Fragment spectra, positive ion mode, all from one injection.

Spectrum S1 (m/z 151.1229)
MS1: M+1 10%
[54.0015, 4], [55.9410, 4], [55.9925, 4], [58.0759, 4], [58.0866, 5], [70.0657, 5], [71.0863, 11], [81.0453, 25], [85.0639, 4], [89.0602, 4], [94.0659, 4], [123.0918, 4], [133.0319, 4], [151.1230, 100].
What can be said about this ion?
Ion formula probably C9H15N2+. Eluted at 673 s. CE 35.

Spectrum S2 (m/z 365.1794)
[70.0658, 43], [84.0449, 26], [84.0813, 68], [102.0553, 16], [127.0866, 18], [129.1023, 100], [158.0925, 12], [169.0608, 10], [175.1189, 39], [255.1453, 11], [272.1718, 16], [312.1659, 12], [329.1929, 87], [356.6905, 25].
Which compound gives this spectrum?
Small ions: 169.0608 C7H9N2O3+, 158.0925 C6H12N3O2+, 129.1023 C6H13N2O+, 127.0866 C6H11N2O+, 102.0553 C4H8NO2+, 84.0813 C5H10N+, 84.0449 C4H6NO+, 70.0658 C4H8N+. Possible markers: 84.0813 (lysine or pipecolate immonium), 84.0449 (glutamate or glutamine fragment), 70.0658 (proline immonium). No formula scored well. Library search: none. The spectrum may be mixed. Eluted at 679 s. CE 35.

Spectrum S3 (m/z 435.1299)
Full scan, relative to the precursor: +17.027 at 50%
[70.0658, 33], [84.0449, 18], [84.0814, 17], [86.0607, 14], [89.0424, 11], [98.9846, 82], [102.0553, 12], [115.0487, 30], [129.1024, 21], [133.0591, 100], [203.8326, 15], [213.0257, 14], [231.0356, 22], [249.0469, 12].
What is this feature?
Small ions: 129.1024 C6H13N2O+, 102.0553 C4H8NO2+, 86.0607 C4H8NO+, 84.0814 C5H10N+, 84.0449 C4H6NO+, 70.0658 C4H8N+. Possible markers: 84.0814 (lysine or pipecolate immonium), 84.0449 (glutamate or glutamine fragment), 70.0658 (proline immonium). No formula scored well. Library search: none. Eluted at 682 s. CE 35.

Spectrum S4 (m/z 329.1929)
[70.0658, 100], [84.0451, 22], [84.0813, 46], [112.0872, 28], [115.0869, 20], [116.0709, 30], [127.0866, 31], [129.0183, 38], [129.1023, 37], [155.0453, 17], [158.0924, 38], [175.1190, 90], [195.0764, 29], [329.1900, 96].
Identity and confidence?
Ranked ion formulas (unconfirmed): C13H25N6O4+ (93% of fragment height). The first would be C13H24N6O4 as [M+H]+. If C13H25N6O4+: peaks explained: 195.0764 C9H11N2O3+, 175.1190 C6H15N4O2+, 158.0924 C6H12N3O2+, 155.0453 C6H7N2O3+, 129.1023 C6H13N2O+, 129.0183 C5H5O4+, 127.0866 C6H11N2O+, 116.0709 C5H10NO2+, 115.0869 C5H11N2O+, 112.0872 C5H10N3+, 84.0813 C5H10N+, 84.0451 C4H6NO+, 70.0658 C4H8N+. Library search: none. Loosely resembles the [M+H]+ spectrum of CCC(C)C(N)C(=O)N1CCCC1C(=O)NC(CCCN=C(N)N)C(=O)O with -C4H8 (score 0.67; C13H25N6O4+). The spectrum may be mixed. Eluted at 684 s. CE 35.

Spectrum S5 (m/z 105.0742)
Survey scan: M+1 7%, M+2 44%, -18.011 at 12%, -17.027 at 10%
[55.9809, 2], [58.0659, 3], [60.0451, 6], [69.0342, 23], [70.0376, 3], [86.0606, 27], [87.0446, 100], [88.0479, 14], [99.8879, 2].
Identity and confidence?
Tentatively gamma-Aminobutyric acid, NCCCC(=O)O (C4H9NO2, [M+H]+). What was isolated is the M+1 isotope of that ion. Eluted at 695 s. CE 35.

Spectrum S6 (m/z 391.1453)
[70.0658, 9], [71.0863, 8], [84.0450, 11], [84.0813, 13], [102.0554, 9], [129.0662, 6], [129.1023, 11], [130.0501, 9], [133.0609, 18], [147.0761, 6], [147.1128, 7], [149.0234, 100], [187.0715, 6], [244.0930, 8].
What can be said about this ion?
Ranked ion formulas (unconfirmed): C14H23N4O9+ (93% of fragment height). The first would be C14H22N4O9 as [M+H]+. If C14H23N4O9+: fragment formulas: 244.0930 C9H14N3O5+, 187.0715 C7H11N2O4+, 149.0234 C8H5O3+, 147.1128 C6H15N2O2+, 147.0761 C5H11N2O3+, 133.0609 C4H9N2O3+, 130.0501 C5H8NO3+, 129.1023 C6H13N2O+, 129.0662 C5H9N2O2+, 102.0554 C4H8NO2+, 84.0813 C5H10N+, 84.0450 C4H6NO+, 71.0863 C5H11+, 70.0658 C4H8N+. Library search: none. The spectrum may be mixed. Eluted at 702 s. CE 35.

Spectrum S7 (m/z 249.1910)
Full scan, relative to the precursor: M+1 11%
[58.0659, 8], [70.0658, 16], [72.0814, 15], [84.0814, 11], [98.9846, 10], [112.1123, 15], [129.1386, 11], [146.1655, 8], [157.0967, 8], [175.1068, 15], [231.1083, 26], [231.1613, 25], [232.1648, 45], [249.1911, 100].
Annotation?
Neutral losses: NH3 to 232.1648. Small ions: 146.1655 C7H20N3+, 129.1386 C7H17N2+, 112.1123 C7H14N+, 84.0814 C5H10N+, 72.0814 C4H10N+, 70.0658 C4H8N+. Possible markers: 84.0814 (lysine or pipecolate immonium), 70.0658 (proline immonium). No formula scored well. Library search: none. Eluted at 706 s. CE 35.

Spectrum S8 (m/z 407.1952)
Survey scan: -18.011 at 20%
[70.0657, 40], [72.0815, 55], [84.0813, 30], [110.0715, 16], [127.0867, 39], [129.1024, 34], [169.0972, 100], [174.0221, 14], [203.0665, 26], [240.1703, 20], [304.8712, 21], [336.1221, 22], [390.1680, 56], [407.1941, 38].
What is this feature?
Small ions: 169.0972 C8H13N2O2+, 129.1024 C6H13N2O+, 127.0867 C6H11N2O+, 110.0715 C5H8N3+, 84.0813 C5H10N+, 72.0815 C4H10N+, 70.0657 C4H8N+. Possible markers: 110.0715 (histidine immonium), 84.0813 (lysine or pipecolate immonium), 70.0657 (proline immonium). No formula scored well. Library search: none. Eluted at 717 s. CE 35.

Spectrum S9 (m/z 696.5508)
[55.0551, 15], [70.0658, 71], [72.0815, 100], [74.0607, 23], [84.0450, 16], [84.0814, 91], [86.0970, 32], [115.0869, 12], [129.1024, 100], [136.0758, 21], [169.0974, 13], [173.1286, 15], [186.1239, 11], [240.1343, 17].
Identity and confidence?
Small ions: 173.1286 C8H17N2O2+, 169.0974 C8H13N2O2+, 136.0758 C8H10NO+, 129.1024 C6H13N2O+, 115.0869 C5H11N2O+, 86.0970 C5H12N+, 84.0814 C5H10N+, 84.0450 C4H6NO+, 74.0607 C3H8NO+, 72.0815 C4H10N+, 70.0658 C4H8N+. Possible markers: 136.0758 (tyrosine immonium), 86.0970 (leucine or isoleucine immonium), 84.0814 (lysine or pipecolate immonium). No formula scored well. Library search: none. The spectrum may be mixed. Eluted at 717 s. CE 35.

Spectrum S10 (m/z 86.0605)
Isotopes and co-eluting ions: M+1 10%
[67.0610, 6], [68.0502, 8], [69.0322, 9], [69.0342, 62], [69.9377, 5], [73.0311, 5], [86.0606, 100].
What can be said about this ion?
Neutral losses: NH3 to 69.0342, H2O to 68.0502. Small ions: 69.0342 C4H5O+. No formula scored well. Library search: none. Eluted at 718 s. CE 35.

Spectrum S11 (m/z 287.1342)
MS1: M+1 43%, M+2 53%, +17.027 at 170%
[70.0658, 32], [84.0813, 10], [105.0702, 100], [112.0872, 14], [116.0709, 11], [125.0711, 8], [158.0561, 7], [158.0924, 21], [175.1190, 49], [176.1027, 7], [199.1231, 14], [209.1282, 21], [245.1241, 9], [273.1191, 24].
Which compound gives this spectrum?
Neutral losses: C5H7NO3 to 158.0924. Small ions: 158.0924 C6H12N3O2+, 125.0711 C6H9N2O+, 116.0709 C5H10NO2+, 112.0872 C5H10N3+, 84.0813 C5H10N+, 70.0658 C4H8N+. Possible markers: 70.0658 (proline immonium). No formula scored well. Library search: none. Eluted at 719 s. CE 35.

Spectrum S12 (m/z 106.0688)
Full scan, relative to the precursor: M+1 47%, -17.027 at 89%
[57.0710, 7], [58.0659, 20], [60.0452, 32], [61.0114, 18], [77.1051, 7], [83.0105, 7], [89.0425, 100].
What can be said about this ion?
Neutral losses: NH3 to 89.0425, C2H7N to 61.0114, CH4S to 58.0659. No formula scored well. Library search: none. Eluted at 719 s. CE 35.

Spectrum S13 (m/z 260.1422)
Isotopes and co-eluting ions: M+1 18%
[81.0340, 15] (C5H5O+), [84.0449, 50] (C4H6NO+), [84.0814, 28] (C5H10N+), [85.0483, 13], [98.9846, 38], [109.0289, 17] (C6H5O2+), [127.0391, 11], [129.1022, 15] (C6H13N2O+), [130.0498, 19], [139.0866, 12] (C7H11N2O+), [148.0605, 14], [195.1128, 100] (C10H15N2O2+ (CH7NS lost)), [243.1161, 85] (C11H19N2O2S+ (NH3 lost)), [260.1429, 40] (C11H22N3O2S+ (precursor)).
What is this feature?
Ion formula probably C11H22N3O2S+. Eluted at 725 s. CE 35.

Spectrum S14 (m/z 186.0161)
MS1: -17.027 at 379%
[70.0659, 7], [84.0814, 6], [88.0220, 7], [98.9846, 63] (H4O4P+ (C3H5NO2 lost)), [105.0702, 100], [106.0733, 10], [122.9843, 8] (C2H4O4P+ (CH5NO2 lost)), [130.0503, 4], [140.9947, 61] (C2H6O5P+ (CH3NO lost)), [147.1711, 4], [150.9790, 76] (C3H4O5P+ (H2O + NH3 lost)), [168.9895, 35] (C3H6O6P+ (NH3 lost)).
Annotation?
Composition C3H9NO6P+; not identified further. Likely class: Organic phosphoric acids and derivatives. Eluted at 740 s. CE 35.

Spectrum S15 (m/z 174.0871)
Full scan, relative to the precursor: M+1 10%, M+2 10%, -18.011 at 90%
[57.9495, 9], [70.0658, 77] (C4H8N+), [71.0497, 16] (C4H7O+), [73.0999, 9], [86.0604, 12] (C4H8NO+ (C2H4N2O2 lost)), [87.0450, 11] (C4H7O2+ (C2H5N3O lost)), [111.0079, 35], [114.0552, 86] (C5H8NO2+ (CH4N2O lost)), [132.0811, 10], [139.0025, 100], [144.1233, 9], [157.0129, 44], [174.0875, 42] (C6H12N3O3+ (precursor)).
Annotation?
Composition C6H12N3O3+; not identified further. This scan alone may not settle the call. Eluted at 742 s. CE 35.
Candidates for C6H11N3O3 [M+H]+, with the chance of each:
2-oxoarginine, N=C(N)NCCCC(=O)C(=O)O: 33%
5-(hydrazinylmethylideneamino)-2-oxopentanoic acid, NN=CNCCCC(=O)C(=O)O: 3%
something else: 64%

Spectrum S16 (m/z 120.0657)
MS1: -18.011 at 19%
[56.0502, 21] (C3H6N+ (CH2O2 + H2O lost)), [74.0607, 100] (C3H8NO+ (CH2O2 lost)), [90.8767, 17], [102.0554, 31] (C4H8NO2+ (H2O lost)), [110.0319, 18].
Best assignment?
C4H10NO3+; most likely C4H9NO3 as [M+H]+. No structure assigned. Likely class: Carboxylic acids and derivatives. Eluted at 752 s. CE 35.
Candidates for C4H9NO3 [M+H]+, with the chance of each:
threonine, CC(O)C(N)C(=O)O: 30%
alpha-Methylserine, CC(N)(CO)C(=O)O: 6%
N-Methylserine, CNC(CO)C(=O)O: 5%
Homoserine, NC(CCO)C(=O)O: 4%
2-(ethylamino)-2-hydroxyacetic acid, CCNC(O)C(=O)O: 3%
something else: 52%

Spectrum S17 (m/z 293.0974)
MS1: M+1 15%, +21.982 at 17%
[69.8931, 5], [70.0658, 7] (C4H8N+), [84.0814, 8] (C5H10N+), [86.0605, 7] (C4H8NO+), [88.0398, 5] (C3H6NO2+), [114.0551, 10] (C5H8NO2+), [127.0866, 7] (C6H11N2O+), [129.1023, 5] (C6H13N2O+), [132.0115, 8], [132.0656, 62] (C5H10NO3+), [160.0604, 100] (C6H10NO4+), [169.0970, 10] (C8H13N2O2+), [275.1391, 8], [276.1425, 5].
What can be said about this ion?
[M+H]+ of C10H16N2O8; probably EDTA, O=C(O)CN(CCN(CC(=O)O)CC(=O)O)CC(=O)O or a near isomer. Eluted at 769 s. CE 35.
Candidates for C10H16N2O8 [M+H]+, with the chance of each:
EDTA, O=C(O)CN(CCN(CC(=O)O)CC(=O)O)CC(=O)O: 45%
something else: 55%

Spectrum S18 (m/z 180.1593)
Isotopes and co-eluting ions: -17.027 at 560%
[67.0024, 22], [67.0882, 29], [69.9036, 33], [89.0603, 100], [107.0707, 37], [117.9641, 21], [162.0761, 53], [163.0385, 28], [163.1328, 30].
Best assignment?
Ion formula probably C8H22NO3+. Eluted at 775 s. CE 35.

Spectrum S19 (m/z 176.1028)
[70.0658, 6] (C4H8N+), [84.0814, 100] (C5H10N+ (CH4N2O3 lost)), [85.0653, 2], [85.0848, 9], [112.0758, 2], [113.0712, 6] (C5H9N2O+ (CH5NO2 lost)), [118.0865, 2], [130.0864, 76], [130.1228, 19], [131.0897, 11], [131.1260, 2], [149.0235, 2], [158.1177, 3], [159.0766, 10] (C6H11N2O3+ (NH3 lost)).
Best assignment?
C6H14N3O3+; most likely C6H13N3O3 as [M+H]+. No structure assigned. Likely class: Carboxylic acids and derivatives. The spectrum may be mixed. Eluted at 780 s. CE 35.

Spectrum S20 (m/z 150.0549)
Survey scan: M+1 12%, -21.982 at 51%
[56.0502, 3], [62.0811, 1], [67.0493, 1], [69.9044, 1], [75.9993, 1], [81.9818, 1], [94.0655, 2] (C6H8N+ (C2O2 lost)), [104.0532, 3], [121.0286, 5] (C7H5O2+ (CH3N lost)), [122.0319, 1], [122.0602, 30] (C7H8NO+ (CO lost)), [123.0632, 1], [133.0315, 3], [150.0550, 100] (C8H8NO2+ (precursor)).
Annotation?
Ion formula probably C8H8NO2+. The call may need more than this one scan. Eluted at 794 s. CE 35.

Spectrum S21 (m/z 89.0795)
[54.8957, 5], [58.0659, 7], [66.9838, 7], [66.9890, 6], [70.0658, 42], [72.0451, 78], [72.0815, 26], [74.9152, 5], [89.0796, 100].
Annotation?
No formula scored well. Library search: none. Eluted at 818 s. CE 35.

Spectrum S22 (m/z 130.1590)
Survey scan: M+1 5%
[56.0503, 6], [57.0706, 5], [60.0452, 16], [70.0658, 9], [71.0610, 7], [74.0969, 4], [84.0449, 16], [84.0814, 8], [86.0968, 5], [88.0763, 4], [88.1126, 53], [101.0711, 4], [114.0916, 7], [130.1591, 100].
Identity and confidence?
Composition C8H20N+; not identified further. Eluted at 826 s. CE 35.

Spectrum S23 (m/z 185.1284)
[61.9549, 14], [63.0693, 16], [67.0815, 21], [75.9020, 15], [84.0812, 84] (C5H10N+), [85.0651, 14] (C5H9O+), [98.0784, 19], [155.1725, 18], [169.0972, 27] (C8H13N2O2+ (CH4 lost)), [176.9282, 17], [185.1281, 100] (C9H17N2O2+ (precursor)).
Identity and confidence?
Ion formula probably C9H17N2O2+. Eluted at 827 s. CE 35.

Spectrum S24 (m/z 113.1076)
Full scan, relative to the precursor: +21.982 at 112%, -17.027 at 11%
[56.0503, 12] (C3H6N+ (C3H7N lost)), [59.9733, 13], [64.9209, 12], [68.0501, 14] (C4H6N+ (C2H7N lost)), [69.0706, 22] (C5H9+ (CH4N2 lost)), [70.0658, 50] (C4H8N+ (C2H5N lost)), [79.0548, 39], [95.0608, 53], [95.8935, 13], [96.0812, 100] (C6H10N+ (NH3 lost)), [107.0768, 12], [113.1075, 55] (C6H13N2+ (precursor)).
Annotation?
C6H13N2+; most likely C6H12N2 as [M+H]+. No structure assigned. Eluted at 840 s. CE 35.

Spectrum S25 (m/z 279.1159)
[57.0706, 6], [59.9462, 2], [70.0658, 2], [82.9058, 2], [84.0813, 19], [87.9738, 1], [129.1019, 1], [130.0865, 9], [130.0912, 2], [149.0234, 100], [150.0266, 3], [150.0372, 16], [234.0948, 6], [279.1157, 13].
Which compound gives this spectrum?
Small ions: 84.0813 C5H10N+. Possible markers: 84.0813 (lysine or pipecolate immonium). No formula scored well. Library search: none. The spectrum may be mixed. Eluted at 843 s. CE 35.

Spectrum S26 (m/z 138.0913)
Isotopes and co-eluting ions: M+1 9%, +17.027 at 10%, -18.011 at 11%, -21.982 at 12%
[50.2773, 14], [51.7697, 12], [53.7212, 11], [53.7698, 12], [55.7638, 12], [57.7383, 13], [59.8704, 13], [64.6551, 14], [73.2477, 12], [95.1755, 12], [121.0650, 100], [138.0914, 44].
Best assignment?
Composition C8H12NO+; not identified further. This scan alone may not settle the call. Eluted at 846 s. CE 35.

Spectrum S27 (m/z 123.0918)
[78.9699, 3], [80.0500, 4] (C5H6N+ (C2H5N lost)), [95.0605, 3] (C5H7N2+ (C2H4 lost)), [123.0918, 100] (C7H11N2+ (precursor)).
Annotation?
C7H11N2+; most likely C7H10N2 as [M+H]+. No structure assigned. Eluted at 856 s. CE 35.
Candidates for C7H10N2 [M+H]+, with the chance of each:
2-ethyl-5-methylpyrazine, CCc1cnc(C)cn1: 21%
1-ethyl-1,3-diazepine, CCN1C=CC=CN=C1: 4%
something else: 75%

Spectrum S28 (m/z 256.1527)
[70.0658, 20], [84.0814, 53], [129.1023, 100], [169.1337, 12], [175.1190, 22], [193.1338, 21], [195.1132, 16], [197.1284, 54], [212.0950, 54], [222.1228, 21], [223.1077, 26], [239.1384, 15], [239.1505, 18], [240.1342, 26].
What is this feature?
Small ions: 84.0814 C5H10N+, 70.0658 C4H8N+. Possible markers: 84.0814 (lysine or pipecolate immonium), 70.0658 (proline immonium). No formula scored well. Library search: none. The spectrum may be mixed. Eluted at 856 s. CE 35.

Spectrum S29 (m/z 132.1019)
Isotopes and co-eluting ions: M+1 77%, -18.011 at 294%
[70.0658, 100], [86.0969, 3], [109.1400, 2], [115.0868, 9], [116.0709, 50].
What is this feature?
Small ions: 116.0709 C5H10NO2+, 70.0658 C4H8N+. Possible markers: 70.0658 (proline immonium). No formula scored well. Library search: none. Eluted at 887 s. CE 35.

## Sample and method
Organism: Bacteroides fragilis
Mass spectrometer: Thermo Q-Exactive HF
Run details: treatment: 13C-labelled inulin tracer; strain: ATCC 25285; material: microbial cells; time: 24 h; method: HILIC-HRMS
Study: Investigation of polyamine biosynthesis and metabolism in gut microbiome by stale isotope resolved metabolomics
